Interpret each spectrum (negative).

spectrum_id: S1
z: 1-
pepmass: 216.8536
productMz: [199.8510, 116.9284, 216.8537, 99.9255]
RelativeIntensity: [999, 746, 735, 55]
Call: Likely inorganic or metal-containing ion. Retention 1275 s. Energy setting: 40.

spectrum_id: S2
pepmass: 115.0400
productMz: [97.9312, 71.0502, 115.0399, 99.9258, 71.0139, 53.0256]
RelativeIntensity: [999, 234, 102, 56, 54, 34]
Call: Ion C5H7O3-, likely [M-H]- of C5H8O3; structure open. The spectrum may be mixed. Retention 1278 s. Energy setting: 40.

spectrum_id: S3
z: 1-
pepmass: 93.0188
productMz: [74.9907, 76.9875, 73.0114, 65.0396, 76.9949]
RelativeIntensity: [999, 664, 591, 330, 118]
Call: Precursor loses HF to 73.0114. Formula: undetermined. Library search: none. The spectrum may be mixed. Retention 1279 s. Energy setting: 40.

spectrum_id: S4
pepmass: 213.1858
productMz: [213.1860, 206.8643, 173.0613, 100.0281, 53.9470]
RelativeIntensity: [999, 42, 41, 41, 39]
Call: Ion formula C13H25O2-; adduct and structure open. Retention 1279 s. Energy setting: 40.

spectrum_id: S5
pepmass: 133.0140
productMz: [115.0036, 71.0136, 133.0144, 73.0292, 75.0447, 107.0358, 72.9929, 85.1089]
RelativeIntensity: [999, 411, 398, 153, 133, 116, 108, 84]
ion: ["C4H3O4-", "C3H3O2-", "C4H5O5- (precursor)", null, null, null, "C2HO3-", null]
Call: Ion formula C4H5O5-; adduct and structure open. This scan alone may not settle the call. The spectrum may be mixed. Retention 1281 s. Energy setting: 40.

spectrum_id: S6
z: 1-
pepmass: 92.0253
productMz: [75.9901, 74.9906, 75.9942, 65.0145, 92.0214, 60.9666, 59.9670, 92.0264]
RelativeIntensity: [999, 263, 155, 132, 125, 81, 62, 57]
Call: Ion formula probably C4H2N3-. This ion alone may not settle the call. Some main peaks are unassigned, so the spectrum may be mixed. The spectrum may be mixed. Retention 1283 s. Energy setting: 40.

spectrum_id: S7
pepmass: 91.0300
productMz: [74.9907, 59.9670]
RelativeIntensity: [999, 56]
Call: Ion formula probably C5H3N2-. This ion alone may not settle the call. Some main peaks are unassigned, so the spectrum may be mixed. The spectrum may be mixed. Retention 1283 s. Energy setting: 40.

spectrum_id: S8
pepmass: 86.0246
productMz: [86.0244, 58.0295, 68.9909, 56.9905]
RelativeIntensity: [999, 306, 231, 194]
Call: Ion C3H4NO2-, likely [M-H]- of C3H5NO2; structure open. The spectrum may be mixed. Retention 1283 s. Energy setting: 40.

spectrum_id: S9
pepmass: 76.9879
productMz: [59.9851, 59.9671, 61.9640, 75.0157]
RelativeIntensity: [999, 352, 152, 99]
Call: Ion formula probably C2H3OS-. The selected precursor is its M+2 isotope peak. The spectrum may be mixed. Retention 1284 s. Energy setting: 40.

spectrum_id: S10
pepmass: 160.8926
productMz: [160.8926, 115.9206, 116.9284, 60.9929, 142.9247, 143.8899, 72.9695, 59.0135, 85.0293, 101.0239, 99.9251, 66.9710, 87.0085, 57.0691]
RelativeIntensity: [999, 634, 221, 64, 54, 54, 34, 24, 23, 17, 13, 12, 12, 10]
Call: Likely inorganic or metal-containing ion. Retention 1289 s. Energy setting: 40.

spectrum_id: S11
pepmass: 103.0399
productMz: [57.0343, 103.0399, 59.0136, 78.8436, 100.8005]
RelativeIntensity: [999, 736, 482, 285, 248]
ion: ["C3H5O-", "C4H7O3- (precursor)", "C2H3O2-", null, null]
Call: Ion formula C4H7O3-; adduct and structure open. Retention 1292 s. Energy setting: 40.

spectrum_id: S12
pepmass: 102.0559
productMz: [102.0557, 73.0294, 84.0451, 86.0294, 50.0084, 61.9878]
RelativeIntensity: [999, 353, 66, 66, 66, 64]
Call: Precursor loses H2O to 84.0451. Tentative formulas, best first: C4H8NO2-, score 0.86. Under C4H8NO2-: assigned ions: 84.0451 C4H6NO-, 73.0294 C3H5O2-. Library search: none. Retention 1293 s. Energy setting: 40.

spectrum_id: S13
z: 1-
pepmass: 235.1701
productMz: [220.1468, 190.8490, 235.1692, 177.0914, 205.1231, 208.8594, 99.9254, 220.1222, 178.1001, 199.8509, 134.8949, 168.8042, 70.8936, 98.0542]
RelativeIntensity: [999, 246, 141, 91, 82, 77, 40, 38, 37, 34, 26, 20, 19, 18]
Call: Tentative formulas, best first: C15H23O2-, score 0.88. The first would be C15H24O2 as [M-H]-. Under C15H23O2-: fragment formulas: 205.1231 C13H17O2-, 177.0914 C11H13O2-. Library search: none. Retention 1295 s. Energy setting: 40.

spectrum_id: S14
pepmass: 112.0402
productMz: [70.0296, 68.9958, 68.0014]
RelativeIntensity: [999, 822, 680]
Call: Ion C5H6NO2-, likely [M-H]- of C5H7NO2; structure open. The spectrum may be mixed. Retention 1307 s. Energy setting: 40.

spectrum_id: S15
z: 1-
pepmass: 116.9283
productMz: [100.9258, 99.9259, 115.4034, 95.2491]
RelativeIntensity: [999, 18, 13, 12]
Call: Likely inorganic or metal-containing ion. Retention 1307 s. Energy setting: 40.

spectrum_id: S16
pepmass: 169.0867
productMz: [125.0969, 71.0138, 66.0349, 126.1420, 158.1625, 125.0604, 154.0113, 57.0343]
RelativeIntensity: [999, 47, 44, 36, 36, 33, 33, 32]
ion: ["C8H13O-", "C3H3O2-", null, null, null, null, null, null]
Call: Ion C9H13O3-, likely [M-H]- of C9H14O3; structure open. This scan alone may not settle the call. The spectrum may be mixed. Retention 1310 s. Energy setting: 40.
Candidates for C9H14O3 [M-H]-, with the chance of each: 1,2,2-trimethyl-4-oxocyclopentane-1-carboxylic acid, CC1(C)CC(=O)CC1(C)C(=O)O (0.11); CC(=O)C1CC(C(=O)O)C1(C)C (0.06); 2,2-dimethyl-4-oxocyclohexane-1-carboxylic acid, CC1(C)CC(=O)CCC1C(=O)O (0.03); not listed (0.80)

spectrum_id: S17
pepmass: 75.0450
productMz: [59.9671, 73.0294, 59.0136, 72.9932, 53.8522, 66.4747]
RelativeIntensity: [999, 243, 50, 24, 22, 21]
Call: Ion C3H7O2-, likely [M-H]- of C3H8O2; structure open. The spectrum may be mixed. Retention 1312 s. Energy setting: 40.

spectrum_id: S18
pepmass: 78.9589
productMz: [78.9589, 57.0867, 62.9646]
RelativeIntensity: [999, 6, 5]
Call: Ion formula O3P-; adduct and structure open. May be an in-source fragment. Retention 1314 s. Energy setting: 40.

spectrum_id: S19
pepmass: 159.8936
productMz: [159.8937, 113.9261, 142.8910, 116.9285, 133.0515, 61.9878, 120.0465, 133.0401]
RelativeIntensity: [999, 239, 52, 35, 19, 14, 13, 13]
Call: Likely inorganic or metal-containing ion. Retention 1316 s. Energy setting: 40.

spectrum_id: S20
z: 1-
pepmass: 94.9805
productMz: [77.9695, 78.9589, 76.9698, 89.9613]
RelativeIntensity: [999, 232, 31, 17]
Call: Ion formula CH3O3S-; adduct and structure open. May be an in-source fragment. Some main peaks are unassigned, so the spectrum may be mixed. Retention 1318 s. Energy setting: 40.

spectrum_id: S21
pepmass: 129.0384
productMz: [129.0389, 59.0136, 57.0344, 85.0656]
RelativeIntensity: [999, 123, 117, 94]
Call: Ion formula probably C5H6NO3-. The selected precursor is its M+1 isotope peak. The spectrum may be mixed. Retention 1320 s. Energy setting: 40.

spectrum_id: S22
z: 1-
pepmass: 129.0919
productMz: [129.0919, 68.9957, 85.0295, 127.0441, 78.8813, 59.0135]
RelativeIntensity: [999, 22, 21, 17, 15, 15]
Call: Ion C7H13O2-, likely [M-H]- of C7H14O2; structure open. Retention 1325 s. Energy setting: 40.

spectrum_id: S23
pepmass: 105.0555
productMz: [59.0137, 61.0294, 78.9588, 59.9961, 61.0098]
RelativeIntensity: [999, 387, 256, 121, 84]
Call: Precursor loses C2H6O to 59.0137. Tentative formulas, best first: C4H9O3-, score 0.58. The first would be C4H10O3 as [M-H]-. Under C4H9O3-: main product ions: 61.0294 C2H5O2-, 59.0137 C2H3O2-. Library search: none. Retention 1325 s. Energy setting: 40.

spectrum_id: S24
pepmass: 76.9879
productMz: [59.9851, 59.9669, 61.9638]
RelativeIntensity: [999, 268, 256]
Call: Ion formula probably CHO4-. The spectrum may be mixed. Retention 1326 s. Energy setting: 40.

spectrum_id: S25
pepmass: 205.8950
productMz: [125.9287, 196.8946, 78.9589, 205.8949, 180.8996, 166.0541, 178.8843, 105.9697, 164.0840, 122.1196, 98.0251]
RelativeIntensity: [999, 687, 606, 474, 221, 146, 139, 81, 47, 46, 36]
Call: Likely inorganic or metal-containing ion. Retention 1327 s. Energy setting: 40.

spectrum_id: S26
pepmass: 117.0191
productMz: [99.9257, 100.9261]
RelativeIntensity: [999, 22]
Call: Ion formula C4H5O4-; adduct and structure open. The spectrum may be mixed. Retention 1327 s. Energy setting: 40.

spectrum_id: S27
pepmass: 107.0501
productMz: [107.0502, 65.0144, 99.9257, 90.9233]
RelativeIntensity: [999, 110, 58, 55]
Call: Ion formula probably C7H7O-. Retention 1332 s. Energy setting: 40.

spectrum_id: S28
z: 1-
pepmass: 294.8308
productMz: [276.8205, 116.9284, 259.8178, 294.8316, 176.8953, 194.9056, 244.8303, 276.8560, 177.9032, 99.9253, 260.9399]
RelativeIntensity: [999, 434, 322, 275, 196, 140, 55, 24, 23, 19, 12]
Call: Likely inorganic or metal-containing ion. Retention 1335 s. Energy setting: 40.

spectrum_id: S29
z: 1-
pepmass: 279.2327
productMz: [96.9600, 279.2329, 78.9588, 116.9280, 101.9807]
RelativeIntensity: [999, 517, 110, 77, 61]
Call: Ion formula probably C18H31O2-. Retention 1336 s. Energy setting: 40.

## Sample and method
Instrument: Thermo Q Exactive HF-X Orbitrap
Run type: pooled QC
Method: data-dependent MS/MS, negative mode
This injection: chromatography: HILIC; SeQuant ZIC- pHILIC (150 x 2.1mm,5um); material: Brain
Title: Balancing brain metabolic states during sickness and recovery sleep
